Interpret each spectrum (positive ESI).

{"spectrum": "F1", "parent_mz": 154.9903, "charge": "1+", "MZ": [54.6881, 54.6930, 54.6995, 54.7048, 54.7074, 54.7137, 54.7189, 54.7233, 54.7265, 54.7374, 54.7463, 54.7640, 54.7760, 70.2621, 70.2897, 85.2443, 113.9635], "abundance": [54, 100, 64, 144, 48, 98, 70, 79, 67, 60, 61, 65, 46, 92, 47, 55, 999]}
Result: Reads as inorganic or metal-containing ion. This scan alone may not settle the call. RT = 11.4 min

{"spectrum": "F2", "parent_mz": 401.2686, "charge": "1+", "MZ": [113.0561, 120.0779, 168.1549, 195.1913, 195.2271, 195.2403, 262.7390, 270.1734, 286.7018, 322.7144, 322.7929, 341.0241, 341.0638, 343.1710, 348.9443, 352.8801, 383.2583, 383.8530], "abundance": [55, 139, 66, 104, 119, 79, 91, 149, 54, 57, 99, 380, 57, 116, 92, 163, 999, 53], "label": ["", "", "", "", "", "", "", "", "", "", "", "", "", "", "", "", "C25H35O3+ (loss of H2O)", ""]}
Result: Tentative composition C25H37O4+. RT = 10.9 min

{"spectrum": "F3", "parent_mz": 277.1800, "charge": "1+", "MZ": [70.9208, 195.1520, 195.1716, 195.2084, 235.1694, 262.7352], "abundance": [99, 95, 125, 156, 999, 136], "label": ["", "", "", "", "C15H23O2+ (loss of C2H2O)", ""]}
Result: Tentative composition C17H25O3+. This scan alone may not settle the call. RT = 10.8 min

{"spectrum": "F4", "parent_mz": 498.4008, "charge": "1+", "MZ": [142.8928, 168.1533, 195.1836, 195.2014, 243.2313, 262.7369, 270.1549, 322.8063, 327.2031, 340.9217, 341.0212, 341.0520, 343.1697, 352.8511, 409.2306, 467.0887, 474.9385, 481.3738], "abundance": [33, 29, 42, 59, 30, 47, 59, 38, 65, 30, 105, 103, 55, 39, 39, 94, 37, 999], "label": ["", "", "", "", "", "", "C11H20N5O3+", "", "C15H27N4O4+ (loss of C11H25N)", "", "", "", "", "", "", "", "", "C26H49N4O4+ (loss of NH3)"]}
Result: Tentative composition C26H52N5O4+. RT = 11.2 min

{"spectrum": "F5", "parent_mz": 255.1233, "charge": "1+", "MZ": [70.9212, 94.8764, 120.0802, 195.0451, 195.0702, 195.1073, 195.1199, 195.1626, 195.2231, 237.1126], "abundance": [90, 121, 105, 111, 152, 125, 119, 155, 166, 999], "label": ["", "", "C8H10N+ (loss of C6H5N3O)", "", "", "", "", "", "", "C14H13N4+ (loss of H2O)"]}
Result: Tentative composition C14H15N4O+. RT = 9.7 min

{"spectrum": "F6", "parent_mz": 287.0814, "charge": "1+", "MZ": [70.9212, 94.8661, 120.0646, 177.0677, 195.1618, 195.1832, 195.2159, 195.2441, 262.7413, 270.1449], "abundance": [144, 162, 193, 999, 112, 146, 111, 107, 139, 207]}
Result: Tentative composition C9H21O6P2+. This scan alone may not settle the call. Some main peaks are unassigned, so the spectrum may be mixed. RT = 11.6 min

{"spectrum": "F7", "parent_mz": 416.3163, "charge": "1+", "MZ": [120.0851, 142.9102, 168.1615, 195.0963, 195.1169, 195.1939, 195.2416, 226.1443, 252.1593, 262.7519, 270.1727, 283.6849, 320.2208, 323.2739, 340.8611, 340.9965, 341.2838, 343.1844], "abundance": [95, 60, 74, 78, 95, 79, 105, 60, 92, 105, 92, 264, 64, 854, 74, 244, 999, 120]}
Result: Ion formula C26H42NO3+; adduct and structure open. RT = 9.4 min

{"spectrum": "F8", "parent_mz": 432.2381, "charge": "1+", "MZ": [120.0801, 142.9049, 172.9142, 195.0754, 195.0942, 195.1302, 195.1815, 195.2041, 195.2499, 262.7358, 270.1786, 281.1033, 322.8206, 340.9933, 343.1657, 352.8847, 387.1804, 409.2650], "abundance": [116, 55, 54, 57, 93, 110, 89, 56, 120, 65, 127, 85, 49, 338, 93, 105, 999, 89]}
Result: Mass differences fit C2H7N to 387.1804. RT = 9.6 min

{"spectrum": "F9", "parent_mz": 287.0816, "charge": "1+", "MZ": [94.8856, 120.0892, 142.9172, 177.0674, 195.0990, 195.1376, 195.1716, 195.1980, 195.2172, 195.2366, 262.7528, 270.2000], "abundance": [49, 71, 57, 999, 69, 86, 50, 59, 72, 63, 59, 74], "label": ["", "", "", "C7H14O3P+ (loss of C2H7O3P)", "", "", "", "", "", "", "", ""]}
Result: Tentative composition C9H21O6P2+. This scan alone may not settle the call. RT = 9.4 min.
Structure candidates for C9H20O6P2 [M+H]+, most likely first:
  0.20 CCC1(COP(C)(=O)OC)COP(C)(=O)OC1
  0.80 other

{"spectrum": "F10", "parent_mz": 287.0810, "charge": "1+", "MZ": [173.0468, 177.0673, 195.1386, 195.1793, 195.1941, 195.2396, 262.7417], "abundance": [176, 999, 123, 193, 120, 106, 157], "label": ["", "C7H14O3P+ (loss of C2H7O3P)", "", "", "", "", ""]}
Result: Tentative composition C9H21O6P2+. RT = 10.2 min.
Structure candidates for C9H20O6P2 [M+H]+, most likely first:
  0.46 CCC1(COP(C)(=O)OC)COP(C)(=O)OC1
  0.54 other

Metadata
Organism: Homo sapiens
MS platform: LTQ Orbitrap
Sample: treatment: blueberry (Vaccinium corymbosum) supplement; method: positive ionization, DDA, LTQ Orbitrap; material: urine; time: 120 min
Title: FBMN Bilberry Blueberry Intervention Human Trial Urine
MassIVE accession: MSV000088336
